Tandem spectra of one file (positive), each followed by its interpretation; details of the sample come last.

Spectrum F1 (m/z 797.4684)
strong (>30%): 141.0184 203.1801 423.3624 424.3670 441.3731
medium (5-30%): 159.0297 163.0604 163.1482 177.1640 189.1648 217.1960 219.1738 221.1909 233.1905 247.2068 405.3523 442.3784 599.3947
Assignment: Tentatively Soyasaponin III, CC1(C)CC(O)C2(C)CCC3(C)C(=CCC4C5(C)CCC(OC6OC(C(=O)O)C(O)C(O)C6OC6OC(CO)C(O)C(O)C6O)C(C)(CO)C5CCC43C)C2C1 or a related isomer (C42H68O14, [M+H]+). Estimated probability 0.69. Elutes at 5.4 min.
Chance of each structure for C42H68O14 [M+H]+: Soyasaponin III, CC1(C)CC(O)C2(C)CCC3(C)C(=CCC4C5(C)CCC(OC6OC(C(=O)O)C(O)C(O)C6OC6OC(CO)C(O)C(O)C6O)C(C)(CO)C5CCC43C)C2C1 (0.69); CC1(C)CC2C3=CCC4C5(C)CCC(OC6OC(C(=O)O)C(O)C(O)C6OC6OC(CO)C(O)C(O)C6O)C(C)(CO)C5CCC4(C)C3(C)CCC2(C)CC1O (0.07); other (0.24)
Assigned peaks: 599.3947: C36H55O7+; 441.3731: C30H49O2+; 423.3624: C30H47O+; 405.3523: C30H45+; 247.2068: C17H27O+; 233.1905: C16H25O+; 221.1909: C15H25O+; 219.1738: C15H23O+; 217.1960: C16H25+; 203.1801: C15H23+; 189.1648: C14H21+; 177.1640: C13H21+; 163.1482: C12H19+; 163.0604: C6H11O5+; 159.0297: C6H7O5+; 141.0184: C6H5O4+

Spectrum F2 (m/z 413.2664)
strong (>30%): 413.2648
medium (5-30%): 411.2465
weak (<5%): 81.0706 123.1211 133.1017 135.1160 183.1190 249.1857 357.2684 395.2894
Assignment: The ion is C24H38NaO4+. This scan alone may not settle the call. Elutes at 5.5 min.

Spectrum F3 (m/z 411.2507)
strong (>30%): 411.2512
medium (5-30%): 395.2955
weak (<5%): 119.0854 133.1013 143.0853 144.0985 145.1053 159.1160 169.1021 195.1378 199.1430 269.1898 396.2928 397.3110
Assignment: Ion formula probably C24H36NaO4+. Elutes at 5.7 min.

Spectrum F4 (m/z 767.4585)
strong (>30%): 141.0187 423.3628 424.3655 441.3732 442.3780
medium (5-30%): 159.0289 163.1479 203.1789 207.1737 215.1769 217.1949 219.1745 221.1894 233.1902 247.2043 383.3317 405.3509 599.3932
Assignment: [M+H]+ of C41H66O13; probably Soyasaponin IV, CC1(C)CC(O)C2(C)CCC3(C)C(=CCC4C5(C)CCC(OC6OC(C(=O)O)C(O)C(O)C6OC6OCC(O)C(O)C6O)C(C)(CO)C5CCC43C)C2C1 or a near isomer. Estimated probability 0.85. Elutes at 5.5 min.
Chance of each structure for C41H66O13 [M+H]+: Soyasaponin IV, CC1(C)CC(O)C2(C)CCC3(C)C(=CCC4C5(C)CCC(OC6OC(C(=O)O)C(O)C(O)C6OC6OCC(O)C(O)C6O)C(C)(CO)C5CCC43C)C2C1 (0.31); CC1(C)CC(O)C2(C)CCC3(C)C(=CCC4C5(C)CCC(OC6OC(C(=O)O)C(O)C(O)C6OC6OC(CO)C(O)C6O)C(C)(CO)C5CCC43C)C2C1 (0.05); other (0.64)
Assigned peaks: 599.3932: C36H55O7+; 441.3732: C30H49O2+; 423.3628: C30H47O+; 405.3509: C30H45+; 383.3317: C27H43O+; 233.1902: C16H25O+; 221.1894: C15H25O+; 219.1745: C15H23O+; 217.1949: C16H25+; 207.1737: C14H23O+; 203.1789: C15H23+; 163.1479: C12H19+; 159.0289: C6H7O5+; 141.0187: C6H5O4+

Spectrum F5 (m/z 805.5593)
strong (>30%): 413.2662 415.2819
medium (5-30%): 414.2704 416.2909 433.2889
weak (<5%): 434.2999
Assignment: Tentatively CC(CCC(=O)O)C1CCC2C3C(O)CC4CC(OC(=O)CCC(C)C5CCC6C7C(O)CC8CC(O)CCC8(C)C7CC(O)C56C)CCC4(C)C3CCC12C or a related isomer (C48H78O8, [M+Na]+). This ion alone may not settle the call. Estimated probability 0.51. Elutes at 6.1 min.
Assigned peaks: 416.2909: C24H41NaO4+•; 415.2819: C24H40NaO4+; 413.2662: C24H38NaO4+

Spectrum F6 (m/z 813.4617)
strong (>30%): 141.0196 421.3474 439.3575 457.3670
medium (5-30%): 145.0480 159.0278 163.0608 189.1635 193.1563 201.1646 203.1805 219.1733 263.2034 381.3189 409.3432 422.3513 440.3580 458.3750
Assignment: Tentatively Kudzusaponin SA1, CC1(C)CC2C3=CCC4C5(C)CCC(OC6OC(C(=O)O)C(O)C(O)C6OC6OC(CO)C(O)C(O)C6O)C(C)(CO)C5CCC4(C)C3(C)CCC2(C)C(O)C1O or a related isomer (C42H68O15, [M+H]+). Estimated probability 0.52. Elutes at 5.0 min.
Chance of each structure for C42H68O15 [M+H]+: Kudzusaponin SA1, CC1(C)CC2C3=CCC4C5(C)CCC(OC6OC(C(=O)O)C(O)C(O)C6OC6OC(CO)C(O)C(O)C6O)C(C)(CO)C5CCC4(C)C3(C)CCC2(C)C(O)C1O (0.35); CC1(CO)CCC2(CO)C(O)CC3(C)C(=CCC4C5(C)CCC(OC6OC(C(=O)O)C(O)C(OC7OC(CO)C(O)C(O)C7O)C6O)C(C)(C)C5CCC43C)C2C1 (0.04); CC1(CO)CC(O)C2(C)CCC3(C)C(=CCC4C5(C)CCC(OC6OC(C(=O)O)C(O)C(O)C6OC6OC(CO)C(O)C(O)C6O)C(C)(CO)C5CCC43C)C2C1 (0.04); other (0.57)
Assigned peaks: 458.3750: C30H50O3+•; 457.3670: C30H49O3+; 439.3575: C30H47O2+; 421.3474: C30H45O+; 203.1805: C15H23+; 201.1646: C15H21+; 189.1635: C14H21+; 163.0608: C6H11O5+

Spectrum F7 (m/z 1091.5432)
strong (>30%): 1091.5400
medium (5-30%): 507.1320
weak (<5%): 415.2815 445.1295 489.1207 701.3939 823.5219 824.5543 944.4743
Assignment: [M+Na]+ of C54H84O21; probably Soyasaponin bg, CC1=C(O)C(=O)CC(OC2CC(C)(C)CC3C4=CCC5C6(C)CCC(OC7OC(C(=O)O)C(O)C(O)C7OC7OC(CO)C(O)C(O)C7OC7OC(C)C(O)C(O)C7O)C(C)(CO)C6CCC5(C)C4(C)CCC23C)O1 or a near isomer. Estimated probability 0.72. Elutes at 5.6 min.
Chance of each structure for C54H84O21 [M+Na]+: Soyasaponin bg, CC1=C(O)C(=O)CC(OC2CC(C)(C)CC3C4=CCC5C6(C)CCC(OC7OC(C(=O)O)C(O)C(O)C7OC7OC(CO)C(O)C(O)C7OC7OC(C)C(O)C(O)C7O)C(C)(CO)C6CCC5(C)C4(C)CCC23C)O1 (0.72); other (0.28)
Assigned peaks: 1091.5400: C54H84NaO21+ precursor; 944.4743: C48H73NaO17+•; 507.1320: C18H28NaO15+; 445.1295: C26H21O7+; 415.2815: C24H40NaO4+

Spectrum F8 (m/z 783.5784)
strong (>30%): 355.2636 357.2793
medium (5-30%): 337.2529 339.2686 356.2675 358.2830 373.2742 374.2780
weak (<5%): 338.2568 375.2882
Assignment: Tentatively CC(CCC(=O)O)C1CCC2C3C(O)CC4CC(OC(=O)CCC(C)C5CCC6C7C(O)CC8CC(O)CCC8(C)C7CC(O)C56C)CCC4(C)C3CCC12C or a related isomer (C48H78O8, [M+H]+). Estimated probability 0.52. Elutes at 6.0 min.
Chance of each structure for C48H78O8 [M+H]+: CC(CCC(=O)O)C1CCC2C3C(O)CC4CC(OC(=O)CCC(C)C5CCC6C7C(O)CC8CC(O)CCC8(C)C7CC(O)C56C)CCC4(C)C3CCC12C (0.38); CC(CCC(=O)OC1CCC2(C)C(C1)CC(O)C1C2CC(O)C2(C)C(C(C)CCC(=O)O)CCC12)C1CCC2C3CCC4CC(O)CCC4(C)C3CC(O)C12C (0.10); CC(CCC(=O)OC1CCC2(C)C(C1)CC(O)C1C2CC(O)C2(C)C(C(C)CCC(=O)O)CCC12)C1CCC2C3C(O)CC4CC(O)CCC4(C)C3CCC12C (0.07); other (0.45)
Assigned peaks: 373.2742: C24H37O3+; 357.2793: C24H37O2+; 355.2636: C24H35O2+; 339.2686: C24H35O+; 337.2529: C24H33O+

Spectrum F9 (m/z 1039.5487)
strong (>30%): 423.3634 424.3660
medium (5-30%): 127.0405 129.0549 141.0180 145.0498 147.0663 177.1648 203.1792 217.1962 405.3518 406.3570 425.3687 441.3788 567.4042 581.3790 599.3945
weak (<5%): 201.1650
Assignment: [M+H]+ of C53H82O20; probably 3-Rha(1-2)Ara(1-2)GluA-22-DDMP Soyasaponenol B (NMR), CC1=C(O)C(=O)CC(OC2CC(C)(C)CC3C4=CCC5C6(C)CCC(OC7OC(C(=O)O)C(O)C(O)C7OC7OCC(O)C(O)C7OC7OC(C)C(O)C(O)C7O)C(C)(CO)C6CCC5(C)C4(C)CCC23C)O1 or a near isomer. Estimated probability 0.79. Elutes at 5.7 min.
Chance of each structure for C53H82O20 [M+H]+: 3-Rha(1-2)Ara(1-2)GluA-22-DDMP Soyasaponenol B (NMR), CC1=C(O)C(=O)CC(OC2CC(C)(C)CC3C4=CCC5C6(C)CCC(OC7OC(C(=O)O)C(O)C(O)C7OC7OCC(O)C(O)C7OC7OC(C)C(O)C(O)C7O)C(C)(CO)C6CCC5(C)C4(C)CCC23C)O1 (0.79); other (0.21)
Assigned peaks: 599.3945: C36H55O7+; 423.3634: C30H47O+; 405.3518: C30H45+; 217.1962: C16H25+; 203.1792: C15H23+; 201.1650: C15H21+; 177.1648: C13H21+; 147.0663: C6H11O4+; 145.0498: C6H9O4+; 141.0180: C6H5O4+; 129.0549: C6H9O3+

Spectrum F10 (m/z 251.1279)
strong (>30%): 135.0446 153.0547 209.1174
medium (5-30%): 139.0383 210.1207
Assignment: Ion C14H19O4+, likely [M+H]+ of C14H18O4; structure open. Estimated probability 0.79. Elutes at 5.4 min.
Assigned peaks: 209.1174: C12H17O3+ loss of C2H2O; 153.0547: C8H9O3+ loss of C6H10O; 139.0383: C7H7O3+; 135.0446: C8H7O2+

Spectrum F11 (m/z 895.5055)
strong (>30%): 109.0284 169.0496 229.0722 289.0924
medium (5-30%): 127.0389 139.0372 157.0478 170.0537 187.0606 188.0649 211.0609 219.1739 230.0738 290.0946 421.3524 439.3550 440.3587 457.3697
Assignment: Ion C47H75O16+, likely [M+H]+ of C47H74O16; structure open. Estimated probability 0.79. Elutes at 6.2 min.
Assigned peaks: 457.3697: C30H49O3+; 421.3524: C23H49O6+; 289.0924: C12H17O8+; 219.1739: C15H23O+; 211.0609: C10H11O5+; 187.0606: C8H11O5+; 169.0496: C8H9O4+; 127.0389: C6H7O3+; 109.0284: C6H5O2+

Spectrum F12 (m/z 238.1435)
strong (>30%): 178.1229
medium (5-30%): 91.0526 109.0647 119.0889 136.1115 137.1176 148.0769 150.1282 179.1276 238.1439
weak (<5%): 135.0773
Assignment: Ion C13H20NO3+, likely [M+H]+ of C13H19NO3; structure open. Estimated probability 0.85. Elutes at 4.9 min.
Assigned peaks: 238.1439: C13H20NO3+ precursor; 178.1229: C11H16NO+ loss of C2H4O2; 150.1282: C10H16N+ loss of C3H4O3; 148.0769: C9H10NO+ loss of C4H10O2; 136.1115: C9H14N+; 109.0647: C7H9O+

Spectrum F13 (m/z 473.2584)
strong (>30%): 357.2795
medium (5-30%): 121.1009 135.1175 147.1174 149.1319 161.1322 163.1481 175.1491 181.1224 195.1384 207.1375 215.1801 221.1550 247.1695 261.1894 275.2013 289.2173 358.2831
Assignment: The ion is C24H41O7S+. Elutes at 5.2 min.

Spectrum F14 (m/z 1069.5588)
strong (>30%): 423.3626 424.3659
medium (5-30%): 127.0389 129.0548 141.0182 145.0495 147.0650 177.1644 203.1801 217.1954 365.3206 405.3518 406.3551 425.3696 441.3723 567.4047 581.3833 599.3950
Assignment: [M+H]+ of C54H84O21; probably Soyasaponin bg, CC1=C(O)C(=O)CC(OC2CC(C)(C)CC3C4=CCC5C6(C)CCC(OC7OC(C(=O)O)C(O)C(O)C7OC7OC(CO)C(O)C(O)C7OC7OC(C)C(O)C(O)C7O)C(C)(CO)C6CCC5(C)C4(C)CCC23C)O1 or a near isomer. Estimated probability 0.72. Elutes at 5.6 min.
Chance of each structure for C54H84O21 [M+H]+: Soyasaponin bg, CC1=C(O)C(=O)CC(OC2CC(C)(C)CC3C4=CCC5C6(C)CCC(OC7OC(C(=O)O)C(O)C(O)C7OC7OC(CO)C(O)C(O)C7OC7OC(C)C(O)C(O)C7O)C(C)(CO)C6CCC5(C)C4(C)CCC23C)O1 (0.72); other (0.28)
Assigned peaks: 599.3950: C36H55O7+; 441.3723: C30H49O2+; 423.3626: C30H47O+; 405.3518: C30H45+; 365.3206: C27H41+; 217.1954: C16H25+; 203.1801: C15H23+; 177.1644: C13H21+; 147.0650: C6H11O4+; 145.0495: C6H9O4+; 141.0182: C6H5O4+; 129.0548: C6H9O3+; 127.0389: C6H7O3+

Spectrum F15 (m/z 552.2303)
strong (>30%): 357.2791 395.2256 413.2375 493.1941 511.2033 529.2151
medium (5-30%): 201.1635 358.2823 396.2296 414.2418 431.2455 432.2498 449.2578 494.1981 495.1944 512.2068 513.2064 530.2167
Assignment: Unassigned. Elutes at 5.2 min.

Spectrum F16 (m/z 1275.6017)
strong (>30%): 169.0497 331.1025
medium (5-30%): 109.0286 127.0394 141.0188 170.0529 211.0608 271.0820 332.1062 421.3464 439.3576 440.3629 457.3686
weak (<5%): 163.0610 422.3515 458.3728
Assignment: [M+H]+ of C61H94O28; probably Soyasaponin Af, CC(=O)OCC1OC(OC2C(O)COC(OC3C(O)C(C)(C)CC4C5=CCC6C7(C)CCC(OC8OC(C(=O)O)C(O)C(O)C8OC8OC(CO)C(O)C(O)C8O)C(C)(CO)C7CCC6(C)C5(C)CCC43C)C2O)C(OC(C)=O)C(OC(C)=O)C1OC(C)=O or a near isomer. Estimated probability 0.78. Elutes at 5.0 min.
Chance of each structure for C61H94O28 [M+H]+: Soyasaponin Af, CC(=O)OCC1OC(OC2C(O)COC(OC3C(O)C(C)(C)CC4C5=CCC6C7(C)CCC(OC8OC(C(=O)O)C(O)C(O)C8OC8OC(CO)C(O)C(O)C8O)C(C)(CO)C7CCC6(C)C5(C)CCC43C)C2O)C(OC(C)=O)C(OC(C)=O)C1OC(C)=O (0.78); other (0.22)
Assigned peaks: 457.3686: C30H49O3+; 439.3576: C30H47O2+; 421.3464: C30H45O+; 331.1025: C14H19O9+; 271.0820: C12H15O7+; 211.0608: C10H11O5+; 169.0497: C8H9O4+; 163.0610: C6H11O5+; 141.0188: C6H5O4+; 127.0394: C6H7O3+; 109.0286: C6H5O2+

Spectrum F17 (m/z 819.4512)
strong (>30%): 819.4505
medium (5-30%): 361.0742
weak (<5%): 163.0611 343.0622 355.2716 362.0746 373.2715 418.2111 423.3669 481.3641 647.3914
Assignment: Tentatively Soyasaponin III, CC1(C)CC(O)C2(C)CCC3(C)C(=CCC4C5(C)CCC(OC6OC(C(=O)O)C(O)C(O)C6OC6OC(CO)C(O)C(O)C6O)C(C)(CO)C5CCC43C)C2C1 or a related isomer (C42H68O14, [M+Na]+). Likely class: Prenol lipids. Estimated probability 0.58. Elutes at 5.4 min.
Chance of each structure for C42H68O14 [M+Na]+: Soyasaponin III, CC1(C)CC(O)C2(C)CCC3(C)C(=CCC4C5(C)CCC(OC6OC(C(=O)O)C(O)C(O)C6OC6OC(CO)C(O)C(O)C6O)C(C)(CO)C5CCC43C)C2C1 (0.58); CC1(C)CCC2(CO)C(O)CC3(C)C(=CCC4C5(C)CCC(OC6OC(C(=O)O)C(O)C(OC7OC(CO)C(O)C(O)C7O)C6O)C(C)(C)C5CCC43C)C2C1 (0.08); CC1(C)CC2C3=CCC4C5(C)CCC(OC6OC(C(=O)O)C(O)C(O)C6OC6OC(CO)C(O)C(O)C6O)C(C)(CO)C5CCC4(C)C3(C)CCC2(C)CC1O (0.07); CC1(C)CCC2(CO)C(O)CC3(C)C(=CCC4C5(C)CCC(OC6OC(C(=O)O)C(O)C(O)C6OC6OC(CO)C(O)C(O)C6O)C(C)(C)C5CCC43C)C2C1 (0.04); CC1(C)CCC2(C(=O)O)CCC3(C)C(CCC4C5(C)CCCC(C)(OC6OC(C(=O)O)C(O)C(O)C6OC6OC(CO)C(O)C(O)C6O)C5CCC43C)C2(C)C1 (0.03); other (0.20)
Assigned peaks: 819.4505: C42H68NaO14+ precursor; 481.3641: C30H50NaO3+; 373.2715: C22H38NaO3+; 361.0742: C12H18NaO11+; 163.0611: C6H11O5+

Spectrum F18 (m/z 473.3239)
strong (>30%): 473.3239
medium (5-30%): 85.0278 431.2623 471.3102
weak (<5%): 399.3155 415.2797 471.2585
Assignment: Ion formula probably C27H46NaO5+. This scan alone may not settle the call. Elutes at 6.1 min.

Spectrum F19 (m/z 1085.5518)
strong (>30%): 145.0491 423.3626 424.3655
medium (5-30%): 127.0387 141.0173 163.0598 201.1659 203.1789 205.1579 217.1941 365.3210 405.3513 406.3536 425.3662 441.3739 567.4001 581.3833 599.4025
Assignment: Tentatively CC1=C(O)C(=O)CC(OC2CC(C)(C)CC3C4=CCC5C6(C)CCC(OC7OC(C(=O)O)C(O)C(O)C7OC7OC(CO)C(O)C(O)C7OC7OC(CO)C(O)C(O)C7O)C(C)(CO)C6CCC5(C)C4(C)CCC23C)O1 or a related isomer (C54H84O22, [M+H]+). Estimated probability 0.70. Elutes at 5.5 min.
Chance of each structure for C54H84O22 [M+H]+: CC1=C(O)C(=O)CC(OC2CC(C)(C)CC3C4=CCC5C6(C)CCC(OC7OC(C(=O)O)C(O)C(O)C7OC7OC(CO)C(O)C(O)C7OC7OC(CO)C(O)C(O)C7O)C(C)(CO)C6CCC5(C)C4(C)CCC23C)O1 (0.70); CC1=C(O)C(=O)CC(OC23CCC(C)(C)CC2C2=CCC4C5(C)CCC(OC6OC(C(=O)O)C(O)C(O)C6OC6OC(CO)C(O)C(O)C6OC6OC(CO)C(O)C(O)C6O)C(C)(CO)C5CCC4(C)C2(C)CC3C)O1 (0.07); other (0.23)
Assigned peaks: 599.4025: C29H59O12+; 441.3739: C30H49O2+; 423.3626: C30H47O+; 405.3513: C30H45+; 365.3210: C27H41+; 203.1789: C15H23+; 163.0598: C6H11O5+; 145.0491: C6H9O4+; 127.0387: C6H7O3+

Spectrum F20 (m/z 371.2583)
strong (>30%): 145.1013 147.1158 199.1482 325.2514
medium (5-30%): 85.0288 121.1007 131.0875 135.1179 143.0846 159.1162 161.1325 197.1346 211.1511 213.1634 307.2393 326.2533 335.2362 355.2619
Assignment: The ion is C24H35O3+. This scan alone may not settle the call. Elutes at 5.7 min.

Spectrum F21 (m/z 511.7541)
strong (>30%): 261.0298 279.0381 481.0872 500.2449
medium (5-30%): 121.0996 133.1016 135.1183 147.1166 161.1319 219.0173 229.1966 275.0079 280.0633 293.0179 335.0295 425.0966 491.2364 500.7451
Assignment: By mass alone: 147.1166 C11H15+, 133.1016 C10H13+. Elutes at 5.3 min.

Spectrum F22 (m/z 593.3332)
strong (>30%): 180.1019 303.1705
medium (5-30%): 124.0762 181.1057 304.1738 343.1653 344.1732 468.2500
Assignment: Tentatively Urobilinogen, CCC1=C(C)C(Cc2[nH]c(Cc3[nH]c(CC4NC(=O)C(C)=C4CC)c(C)c3CCC(=O)O)c(CCC(=O)O)c2C)NC1=O (C33H44N4O6, [M+H]+). Likely class: Tetrapyrroles and derivatives. Estimated probability 0.65. Elutes at 5.3 min.
Chance of each structure for C33H44N4O6 [M+H]+: Urobilinogen, CCC1=C(C)C(Cc2[nH]c(Cc3[nH]c(CC4NC(=O)C(C)=C4CC)c(C)c3CCC(=O)O)c(CCC(=O)O)c2C)NC1=O (0.65); CCC1=C(C)C(Cc2[nH]c(Cc3[nH]c(CC4NC(=O)C(CC)=C4C)c(C)c3CCC(=O)O)c(CCC(=O)O)c2C)NC1=O (0.06); other (0.29)
Assigned peaks: 468.2500: C26H34N3O5+; 343.1653: C19H23N2O4+; 303.1705: C17H23N2O3+; 180.1019: C10H14NO2+; 124.0762: C7H10NO+

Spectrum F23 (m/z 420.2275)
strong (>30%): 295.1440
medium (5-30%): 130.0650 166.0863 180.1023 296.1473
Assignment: Ion formula probably C25H30N3O3+. Estimated probability 0.61. Elutes at 5.1 min.
Assigned peaks: 295.1440: C18H19N2O2+; 180.1023: C10H14NO2+; 166.0863: C9H12NO2+; 130.0650: C9H8N+

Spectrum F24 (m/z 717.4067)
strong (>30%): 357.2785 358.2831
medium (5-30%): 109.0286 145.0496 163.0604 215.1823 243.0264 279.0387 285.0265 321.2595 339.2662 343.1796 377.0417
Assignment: Ion formula probably C36H61O14+. This ion alone may not settle the call. Estimated probability 0.73. Elutes at 5.1 min.
Assigned peaks: 357.2785: C24H37O2+; 321.2595: C24H33+; 163.0604: C6H11O5+; 145.0496: C6H9O4+; 109.0286: C6H5O2+

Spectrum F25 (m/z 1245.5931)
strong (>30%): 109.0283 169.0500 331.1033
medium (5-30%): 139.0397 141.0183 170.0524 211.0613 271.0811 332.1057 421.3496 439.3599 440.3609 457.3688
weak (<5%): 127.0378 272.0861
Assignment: Tentatively Soyasaponin Ah, CC(=O)OCC1OC(OC2C(O)COC(OC3C(O)C(C)(C)CC4C5=CCC6C7(C)CCC(OC8OC(C(=O)O)C(O)C(O)C8OC8OCC(O)C(O)C8O)C(C)(CO)C7CCC6(C)C5(C)CCC43C)C2O)C(OC(C)=O)C(OC(C)=O)C1OC(C)=O or a related isomer (C60H92O27, [M+H]+). Likely class: Prenol lipids. Estimated probability 0.69. Elutes at 5.1 min.
Chance of each structure for C60H92O27 [M+H]+: Soyasaponin Ah, CC(=O)OCC1OC(OC2C(O)COC(OC3C(O)C(C)(C)CC4C5=CCC6C7(C)CCC(OC8OC(C(=O)O)C(O)C(O)C8OC8OCC(O)C(O)C8O)C(C)(CO)C7CCC6(C)C5(C)CCC43C)C2O)C(OC(C)=O)C(OC(C)=O)C1OC(C)=O (0.69); other (0.31)
Assigned peaks: 457.3688: C30H49O3+; 331.1033: C14H19O9+; 271.0811: C12H15O7+; 211.0613: C10H11O5+; 169.0500: C8H9O4+; 141.0183: C6H5O4+; 139.0397: C7H7O3+; 109.0283: C6H5O2+

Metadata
Organism: Acinonyx jubatus
Instrument: maXis
Preparation in this study: Dried stool extracted with 50% methanol, homogenized, centrifuged; UHPLC Kinetex C18 with water/acetonitrile 0.1% formic acid gradient; maXis Q-TOF, positive ESI, data-dependent MS/MS.
This injection: treatment: Special Beef diet; material: feces; health: unhealthy (liver necrosis syndrome or other condition)
Title: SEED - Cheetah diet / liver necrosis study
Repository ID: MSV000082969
